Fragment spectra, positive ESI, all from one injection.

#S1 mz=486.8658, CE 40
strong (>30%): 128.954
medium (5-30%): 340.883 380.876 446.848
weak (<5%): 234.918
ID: Likely inorganic or metal-containing ion. The spectrum may be mixed. Eluted at 969 s.

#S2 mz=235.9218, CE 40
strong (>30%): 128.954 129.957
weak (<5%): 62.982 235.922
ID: Likely inorganic or metal-containing ion. A better scan would help confirm this. Eluted at 969 s.

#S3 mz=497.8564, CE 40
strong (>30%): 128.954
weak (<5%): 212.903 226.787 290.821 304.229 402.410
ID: Likely inorganic or metal-containing ion. Eluted at 969 s.

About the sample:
Acquired on: Thermo Q Exactive HF-X Orbitrap
Run details: method: positive ion data-dependent MS/MS; run type: pooled QC; material: Blood (serum); chromatography: HILIC; SeQuant ZIC- pHILIC (150 x 2.1mm,5um)
Study: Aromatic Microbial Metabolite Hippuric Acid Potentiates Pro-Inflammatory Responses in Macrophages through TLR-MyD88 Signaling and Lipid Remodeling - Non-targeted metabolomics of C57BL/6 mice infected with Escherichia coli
